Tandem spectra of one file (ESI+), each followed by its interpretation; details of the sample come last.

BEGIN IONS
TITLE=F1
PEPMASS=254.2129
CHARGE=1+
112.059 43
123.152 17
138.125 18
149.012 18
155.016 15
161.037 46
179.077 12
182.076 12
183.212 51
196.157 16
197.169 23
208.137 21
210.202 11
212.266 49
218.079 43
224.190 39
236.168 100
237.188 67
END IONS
Best ion formula, uncertain: C15H28NO2+. A better scan would help confirm this. Much of the strong signal is not assigned to this ion. Eluted at 3.3 min.

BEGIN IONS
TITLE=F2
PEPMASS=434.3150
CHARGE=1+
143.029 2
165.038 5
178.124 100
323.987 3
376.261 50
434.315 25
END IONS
Best ion formula, uncertain: C23H40N5O3+. This ion alone may not settle the call. Eluted at 3.5 min.
Assigned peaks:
m/z 178.124 C11H16NO+
m/z 376.261 C21H34N3O3+ (loss of C2H6N2)
m/z 434.315 C23H40N5O3+ (precursor)

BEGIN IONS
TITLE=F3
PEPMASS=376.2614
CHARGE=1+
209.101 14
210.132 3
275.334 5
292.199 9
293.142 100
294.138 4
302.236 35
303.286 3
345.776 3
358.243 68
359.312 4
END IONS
Best ion formula, uncertain: C21H34N3O3+. This ion alone may not settle the call. Much of the strong signal is not assigned to this ion. Eluted at 3.3 min.

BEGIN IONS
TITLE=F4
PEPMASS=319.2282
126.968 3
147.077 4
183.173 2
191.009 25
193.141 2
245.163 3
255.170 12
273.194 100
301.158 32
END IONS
Ion formula C20H31O3+; adduct and structure open. A better scan would help confirm this. Much of the strong signal is not assigned to this ion. Eluted at 4.7 min.

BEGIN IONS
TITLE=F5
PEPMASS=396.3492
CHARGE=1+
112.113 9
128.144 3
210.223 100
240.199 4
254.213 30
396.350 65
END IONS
Best ion formula, uncertain: C24H46NO3+. Eluted at 4.0 min.
Assigned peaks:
m/z 112.113 C7H14N+
m/z 210.223 C14H28N+ (loss of C10H18O3)
m/z 254.213 C15H28NO2+ (loss of C9H18O)
m/z 396.350 C24H46NO3+ (precursor)
Candidates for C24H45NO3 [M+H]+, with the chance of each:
7-methyl-N-(7-methyl-6-oxotridecyl)-6-oxononanamide, CCCCCCC(C)C(=O)CCCCCNC(=O)CCCCC(=O)C(C)CC (12%)
none of these (88%)

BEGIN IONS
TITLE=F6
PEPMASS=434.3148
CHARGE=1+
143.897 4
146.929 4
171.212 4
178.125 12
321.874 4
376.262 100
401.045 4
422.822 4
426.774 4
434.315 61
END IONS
Best ion formula, uncertain: C23H40N5O3+. This ion alone may not settle the call. Eluted at 3.3 min.
Assigned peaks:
m/z 171.212 C12H27+
m/z 376.262 C21H34N3O3+ (loss of C2H6N2)
m/z 434.315 C23H40N5O3+ (precursor)

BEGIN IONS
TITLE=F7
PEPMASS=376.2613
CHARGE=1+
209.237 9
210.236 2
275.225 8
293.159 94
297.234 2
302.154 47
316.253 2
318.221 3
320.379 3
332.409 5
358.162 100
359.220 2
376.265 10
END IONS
Best ion formula, uncertain: C21H34N3O3+. This ion alone may not settle the call. Much of the strong signal is not assigned to this ion. Eluted at 4.0 min.

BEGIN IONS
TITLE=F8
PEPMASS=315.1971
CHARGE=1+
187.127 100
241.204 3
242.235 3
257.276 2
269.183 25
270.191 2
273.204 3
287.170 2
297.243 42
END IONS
Ion formula C20H27O3+; adduct and structure open. A better scan would help confirm this. Much of the strong signal is not assigned to this ion. Eluted at 4.3 min.

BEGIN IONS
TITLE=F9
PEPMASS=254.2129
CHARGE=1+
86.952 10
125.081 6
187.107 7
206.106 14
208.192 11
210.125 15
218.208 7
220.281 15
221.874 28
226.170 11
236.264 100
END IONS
Best ion formula, uncertain: C15H28NO2+. Much of the strong signal is not assigned to this ion. Eluted at 2.9 min.

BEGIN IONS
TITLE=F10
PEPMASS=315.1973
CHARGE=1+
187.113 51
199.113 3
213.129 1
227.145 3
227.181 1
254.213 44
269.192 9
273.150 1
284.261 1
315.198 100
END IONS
[M+H]+ of C20H26O3, probably CC(C)c1ccc2c(c1)C(=O)CC1C(C)(C(=O)O)CCCC21C. Eluted at 3.5 min.
Assigned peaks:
m/z 187.113 C13H15O+ (loss of C7H12O2)
m/z 199.113 C14H15O+ (loss of C6H12O2)
m/z 227.145 C16H19O+ (loss of C4H8O2)
m/z 269.192 C19H25O+ (loss of CH2O2)
m/z 315.198 C20H27O3+ (precursor)
Candidates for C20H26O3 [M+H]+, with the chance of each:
CC(C)c1ccc2c(c1)C(=O)CC1C(C)(C(=O)O)CCCC21C (70%)
CC(C)c1ccc2c(c1)CC(=O)C1C(C)(C(=O)O)CCCC21C (6%)
CC(C)c1ccc2c(c1)C(=O)CC1C(C)(OC=O)CCCC21C (4%)
CC(C)c1ccc2c(c1)C(=O)CC1(C)C(C(=O)O)CCCC21C (3%)
none of these (17%)

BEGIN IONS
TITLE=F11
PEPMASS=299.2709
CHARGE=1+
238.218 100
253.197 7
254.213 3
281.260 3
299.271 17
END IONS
C17H35N2O2+; most likely C17H34N2O2 as [M+H]+. No structure assigned. Eluted at 4.1 min.
Assigned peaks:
m/z 238.218 C15H28NO+ (loss of C2H7NO)
m/z 299.271 C17H35N2O2+ (precursor)
Candidates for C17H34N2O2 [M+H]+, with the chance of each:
OCCN1CCC(CCCC2CCN(CCO)CC2)CC1 (17%)
CCC=CCCCCCCCC(=O)NCCC[N+](C)(C)[O-] (in silico) (14%)
none of these (69%)

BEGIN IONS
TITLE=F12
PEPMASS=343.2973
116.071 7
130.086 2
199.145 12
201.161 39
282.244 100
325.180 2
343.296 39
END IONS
Best ion formula, uncertain: C19H39N2O3+. Eluted at 2.9 min.
Assigned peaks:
m/z 116.071 C5H10NO2+
m/z 199.145 C10H19N2O2+ (loss of C9H20O)
m/z 201.161 C10H21N2O2+ (loss of C9H18O)
m/z 282.244 C17H32NO2+ (loss of C2H7NO)
m/z 343.296 C19H39N2O3+ (precursor)

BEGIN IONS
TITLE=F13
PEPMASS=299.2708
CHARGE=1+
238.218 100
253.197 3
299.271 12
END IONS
Best ion formula, uncertain: C17H35N2O2+. Eluted at 4.2 min.
Assigned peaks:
m/z 238.218 C15H28NO+ (loss of C2H7NO)
m/z 299.271 C17H35N2O2+ (precursor)

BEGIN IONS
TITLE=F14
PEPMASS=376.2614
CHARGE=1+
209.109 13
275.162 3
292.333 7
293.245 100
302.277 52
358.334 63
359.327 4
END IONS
Best ion formula, uncertain: C21H34N3O3+. A better scan would help confirm this. Much of the strong signal is not assigned to this ion. Eluted at 3.9 min.

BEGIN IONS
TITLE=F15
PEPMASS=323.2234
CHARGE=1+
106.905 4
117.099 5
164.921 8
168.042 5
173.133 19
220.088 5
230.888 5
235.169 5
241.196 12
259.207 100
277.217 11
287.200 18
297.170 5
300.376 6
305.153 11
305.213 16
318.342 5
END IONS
Mass differences fit H2O to 305.213, CH2O2 to 277.217, CH2O2 + H2O to 259.207. Tentative formulas, best first: C19H31O4+ 0.93. The first would be C19H30O4 as [M+H]+. If C19H31O4+: peaks explained: 305.213 C19H29O3+, 277.217 C18H29O2+, 259.207 C18H27O+, 241.196 C18H25+, 173.133 C13H17+. Eluted at 2.9 min.

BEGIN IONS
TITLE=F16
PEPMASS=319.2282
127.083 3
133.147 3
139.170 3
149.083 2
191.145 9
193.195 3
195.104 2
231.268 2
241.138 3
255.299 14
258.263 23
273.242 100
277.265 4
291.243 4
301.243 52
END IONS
Best ion formula, uncertain: C20H31O3+. A better scan would help confirm this. Much of the strong signal is not assigned to this ion. Eluted at 4.5 min.

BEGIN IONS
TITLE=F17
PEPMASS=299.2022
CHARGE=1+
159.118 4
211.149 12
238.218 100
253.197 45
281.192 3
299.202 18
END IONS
Ion formula C20H27O2+; adduct and structure open. Much of the strong signal is not assigned to this ion. Eluted at 4.6 min.

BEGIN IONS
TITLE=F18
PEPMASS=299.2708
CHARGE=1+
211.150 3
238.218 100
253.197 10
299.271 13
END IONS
Best ion formula, uncertain: C17H35N2O2+. Eluted at 4.4 min.
Assigned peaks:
m/z 238.218 C15H28NO+ (loss of C2H7NO)
m/z 299.271 C17H35N2O2+ (precursor)

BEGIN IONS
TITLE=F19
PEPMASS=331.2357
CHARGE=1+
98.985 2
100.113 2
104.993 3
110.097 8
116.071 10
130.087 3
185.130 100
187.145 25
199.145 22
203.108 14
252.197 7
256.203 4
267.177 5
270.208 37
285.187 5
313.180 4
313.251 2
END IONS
Tentative formulas, best first: C15H31N4O4+ 0.55. The first would be C15H30N4O4 as [M+H]+. If C15H31N4O4+: main product ions: 256.203 C13H26N3O2+, 199.145 C10H19N2O2+, 187.145 C9H19N2O2+, 185.130 C9H17N2O2+, 116.071 C5H10NO2+, 110.097 C7H12N+. Eluted at 2.8 min.

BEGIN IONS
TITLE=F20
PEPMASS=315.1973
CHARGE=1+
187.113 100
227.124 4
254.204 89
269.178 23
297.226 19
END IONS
Best ion formula, uncertain: C20H27O3+. Eluted at 3.5 min.
Assigned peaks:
m/z 187.113 C13H15O+ (loss of C7H12O2)
m/z 254.204 C19H26+•
Candidates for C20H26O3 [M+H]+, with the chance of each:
CC(C)c1ccc2c(c1)C(=O)CC1C(C)(C(=O)O)CCCC21C (20%)
CCC1(CC=C2CCCc3cc(OC)ccc32)C(=O)CCC1O (6%)
none of these (74%)

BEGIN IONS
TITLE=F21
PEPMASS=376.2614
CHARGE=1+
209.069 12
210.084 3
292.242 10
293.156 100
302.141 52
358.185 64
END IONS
Best ion formula, uncertain: C21H34N3O3+. A better scan would help confirm this. Much of the strong signal is not assigned to this ion. Eluted at 3.7 min.

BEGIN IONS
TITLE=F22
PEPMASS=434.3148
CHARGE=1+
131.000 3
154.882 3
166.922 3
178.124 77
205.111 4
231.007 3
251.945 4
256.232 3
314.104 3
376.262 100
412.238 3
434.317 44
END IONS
Best ion formula, uncertain: C23H40N5O3+. This ion alone may not settle the call. Eluted at 3.6 min.
Assigned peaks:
m/z 178.124 C11H16NO+
m/z 376.262 C21H34N3O3+ (loss of C2H6N2)
m/z 434.317 C23H40N5O3+ (precursor)

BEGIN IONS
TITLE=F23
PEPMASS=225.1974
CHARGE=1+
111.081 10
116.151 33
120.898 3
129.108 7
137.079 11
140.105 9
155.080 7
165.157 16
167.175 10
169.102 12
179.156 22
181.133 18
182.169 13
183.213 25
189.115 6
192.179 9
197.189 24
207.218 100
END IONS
Mass differences fit C2H6O to 179.156. Eluted at 2.9 min.

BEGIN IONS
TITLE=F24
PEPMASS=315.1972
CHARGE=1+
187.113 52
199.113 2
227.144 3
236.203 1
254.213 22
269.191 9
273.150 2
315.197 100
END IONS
[M+H]+ of C20H26O3, probably CC(C)c1ccc2c(c1)C(=O)CC1C(C)(C(=O)O)CCCC21C. Eluted at 3.6 min.
Assigned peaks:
m/z 187.113 C13H15O+ (loss of C7H12O2)
m/z 199.113 C14H15O+ (loss of C6H12O2)
m/z 227.144 C16H19O+ (loss of C4H8O2)
m/z 269.191 C19H25O+ (loss of CH2O2)
m/z 315.197 C20H27O3+ (precursor)
Candidates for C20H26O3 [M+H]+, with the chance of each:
CC(C)c1ccc2c(c1)C(=O)CC1C(C)(C(=O)O)CCCC21C (72%)
CC(C)c1ccc2c(c1)CC(=O)C1C(C)(C(=O)O)CCCC21C (6%)
CC(C)c1ccc2c(c1)C(=O)CC1C(C)(OC=O)CCCC21C (4%)
CC(C)c1ccc2c(c1)C(=O)CC1(C)C(C(=O)O)CCCC21C (3%)
none of these (15%)

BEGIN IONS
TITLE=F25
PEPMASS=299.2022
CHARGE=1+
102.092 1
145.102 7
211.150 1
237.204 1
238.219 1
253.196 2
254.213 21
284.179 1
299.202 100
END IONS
Best ion formula, uncertain: C20H27O2+. Eluted at 3.5 min.

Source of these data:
Sample origin: Homo sapiens
Instrument: LTQ Orbitrap Velos
Sample: strain: HEK293T; treatment: viral protein NSP9 plasmid; material: cells; time: 48 h
Dataset: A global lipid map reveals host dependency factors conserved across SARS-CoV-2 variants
